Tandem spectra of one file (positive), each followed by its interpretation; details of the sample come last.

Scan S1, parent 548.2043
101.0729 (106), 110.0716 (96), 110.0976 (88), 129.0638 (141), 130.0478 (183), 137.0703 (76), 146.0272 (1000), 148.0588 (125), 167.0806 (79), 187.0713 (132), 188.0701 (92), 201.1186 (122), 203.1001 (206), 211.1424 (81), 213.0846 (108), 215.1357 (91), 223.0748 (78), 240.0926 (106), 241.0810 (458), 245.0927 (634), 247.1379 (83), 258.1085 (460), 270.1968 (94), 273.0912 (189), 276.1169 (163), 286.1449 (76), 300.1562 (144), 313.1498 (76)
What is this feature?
Fragments with one fitting formula: 110.0716 C5H8N3+. Retention 2.4 min.

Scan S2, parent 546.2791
86.0972 (115) (C5H12N+), 100.0204 (146), 102.0532 (117), 130.0530 (101) (C8H6N2+•), 141.0635 (140), 146.0243 (241), 148.0622 (313) (C6H6N5+), 153.0714 (58), 159.0783 (247) (C9H9N3+•), 173.1279 (180) (C8H17N2O2+), 185.1271 (89), 185.1647 (209) (C10H21N2O+), 187.0702 (1000) (C5H9N5O3+•), 192.1390 (58) (C12H18NO+), 198.1351 (60) (C8H16N5O+), 215.1389 (174) (C10H19N2O3+), 240.0961 (77), 241.0778 (118) (C5H13N4O7+), 245.0951 (142) (C18H13O+), 247.1274 (323), 258.1053 (84), 272.1577 (121), 273.1621 (88), 286.1372 (61), 300.1575 (366), 360.2131 (89) (C16H30N3O6+ loss of C7H10N2O4), 371.2279 (104), 373.1769 (97) (C20H25N2O5+ loss of C3H15N3O5)
What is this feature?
Ion formula probably C23H40N5O10+. Confidence 0.53. Retention 2.4 min.

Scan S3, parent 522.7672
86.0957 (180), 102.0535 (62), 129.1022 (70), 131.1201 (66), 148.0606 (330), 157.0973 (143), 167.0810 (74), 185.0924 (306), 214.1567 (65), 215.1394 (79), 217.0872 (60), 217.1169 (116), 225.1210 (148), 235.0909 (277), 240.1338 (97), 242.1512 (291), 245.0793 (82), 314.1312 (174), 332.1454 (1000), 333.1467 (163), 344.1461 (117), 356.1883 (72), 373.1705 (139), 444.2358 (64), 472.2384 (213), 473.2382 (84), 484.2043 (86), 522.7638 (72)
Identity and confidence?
Fragments with one fitting formula: 167.0810 C8H11N2O2+, 157.0973 C7H13N2O2+, 148.0606 C5H10NO4+, 129.1022 C6H13N2O+. Retention 2.4 min.

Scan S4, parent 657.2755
129.0697 (48) (C10H9+), 157.0985 (140), 171.0764 (47) (C7H11N2O3+), 185.0926 (394) (C8H13N2O3+), 196.1272 (60), 199.0953 (63), 215.1402 (203), 216.0923 (60), 227.1122 (76) (C8H19O7+), 230.1130 (85) (C9H16N3O4+), 235.0958 (131) (C13H15O4+), 241.0861 (58) (C15H13O3+), 244.0951 (366) (C12H12N4O2+•), 244.1369 (94), 246.1451 (60) (C10H20N3O4+), 258.1082 (51) (C10H16N3O5+), 259.0916 (108) (C10H15N2O6+), 276.1227 (53) (C15H18NO4+), 296.1234 (50) (C13H18N3O5+), 298.1334 (45) (C20H16N3+), 314.1698 (84), 332.1458 (1000) (C13H22N3O7+), 333.1442 (191) (C17H21N2O5+), 339.2032 (46) (C16H27N4O4+), 341.1823 (46) (C15H25N4O5+), 391.1432 (45), 411.1782 (51), 434.1765 (53) (C17H28N3O10+)
Best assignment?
Ion C27H41N6O13+, likely [M+H]+ of C27H40N6O13; structure open. This scan alone may not settle the call. Confidence 0.85. Retention 2.5 min.
Structure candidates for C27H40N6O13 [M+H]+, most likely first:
  CC(C)C(NC(=O)C(CC(=O)O)NC(=O)C1CCC(=O)N1)C(=O)N1CCCC1C(=O)NC(CO)C(=O)NC(CCC(=O)O)C(=O)O (in silico): 0.18
  not listed: 0.82

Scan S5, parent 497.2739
86.0966 (97) (C5H12N+), 102.0547 (62) (C4H8NO2+), 110.0739 (107), 112.1107 (59), 127.0848 (345), 129.0967 (58), 131.0497 (61) (C9H7O+), 133.0591 (143), 136.0729 (67), 141.0622 (60), 155.0817 (833) (C7H11N2O2+), 156.0814 (75) (C11H10N+), 158.1159 (82), 184.0960 (79) (C9H14NO3+), 188.0513 (63), 207.1479 (68), 209.0984 (69), 212.1017 (71), 213.0838 (288), 222.0882 (60), 230.1168 (1000) (C14H16NO2+), 254.1608 (74) (C11H20N5O2+), 262.1336 (63) (C17H16N3+), 275.1565 (67), 284.1208 (60) (C7H18N5O7+), 301.0219 (60), 336.1112 (66), 485.1818 (59)
What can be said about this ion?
Ion formula probably C22H37N6O7+. Confidence 0.70. Retention 2.4 min.
Structure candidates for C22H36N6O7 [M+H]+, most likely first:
  CCC(C)C(NC(=O)C1CCCN1C(=O)CN)C(=O)N1CCCC1C(=O)NC(CC(N)=O)C(=O)O: 0.22
  CCC(C)C(NC(=O)CNC(=O)C1CCCN1)C(=O)N1CCCC1C(=O)NC(CC(N)=O)C(=O)O (in silico): 0.04
  not listed: 0.74

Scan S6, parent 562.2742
129.1067 (116), 142.1184 (120), 147.0965 (67), 153.0708 (68) (C12H9+), 173.1286 (589) (C8H17N2O2+), 174.1349 (106), 183.1153 (80), 187.0747 (88) (C12H11O2+), 187.1054 (213), 187.1452 (347), 188.1140 (75) (C6H14N5O2+), 197.1296 (1000), 198.1266 (99) (C14H16N+), 201.1228 (405) (C9H17N2O3+), 215.1027 (431) (C9H15N2O4+), 215.1396 (583) (C10H19N2O3+), 231.0589 (91), 245.1204 (95), 247.0748 (81) (C17H11O2+), 249.0734 (600) (C11H11N3O4+•), 296.1947 (387), 314.1734 (98), 316.1538 (130), 334.1084 (67) (C8H20N3O11+), 348.1424 (184) (C15H24O9+•), 349.0933 (76), 382.1013 (68), 562.2687 (149) (precursor)
Annotation?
Ion C23H40N5O11+, likely [M+H]+ of C23H39N5O11; structure open. Confidence 0.92. Retention 2.4 min.

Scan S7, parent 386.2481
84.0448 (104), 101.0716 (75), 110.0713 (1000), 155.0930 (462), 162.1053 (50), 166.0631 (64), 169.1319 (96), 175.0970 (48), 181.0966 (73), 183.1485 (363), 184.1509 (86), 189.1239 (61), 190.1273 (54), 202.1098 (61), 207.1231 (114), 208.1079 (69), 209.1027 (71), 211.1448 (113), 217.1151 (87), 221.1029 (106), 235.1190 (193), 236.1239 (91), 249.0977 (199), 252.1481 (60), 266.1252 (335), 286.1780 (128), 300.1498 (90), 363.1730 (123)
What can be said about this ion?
Fragments with one fitting formula: 155.0930 C6H11N4O+, 110.0713 C5H8N3+, 84.0448 C4H6NO+. Commonly read as 110.0713 (histidine immonium), though other structures fit. Retention 2.4 min.

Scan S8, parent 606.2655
136.0775 (72), 147.0758 (139) (C5H11N2O3+), 169.1402 (93), 182.0452 (63), 197.1295 (123), 199.0737 (112) (C11H9N3O+•), 203.1019 (530) (C8H15N2O4+), 217.0792 (179), 227.1068 (64) (C15H15O2+), 231.0995 (292) (C12H13N3O2+•), 243.1334 (177) (C11H19N2O4+), 244.1302 (1000), 245.0786 (237) (C12H11N3O3+•), 245.1093 (67) (C5H17N4O7+), 245.1340 (90), 246.0713 (75) (C8H12N3O6+), 247.0778 (72) (C5H15N2O9+), 257.1379 (63) (C13H21O5+), 298.1366 (108), 332.1445 (125) (C13H22N3O7+), 346.1267 (274) (C15H22O9+•), 356.1216 (79), 358.1543 (152), 360.1845 (58), 407.2062 (61), 412.1354 (72) (C17H22N3O9+ loss of C7H18N2O4), 603.3124 (127), 604.3035 (71)
What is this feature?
Ion formula probably C24H40N5O13+. This scan alone may not settle the call. Confidence 0.71. Retention 2.4 min.

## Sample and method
Mass spectrometer: maXis
Treatment: Chenodeoxycholic acid
Time: 1 h
Setting: bioreactor
Data set: Bile Acid Bioreactor Samples
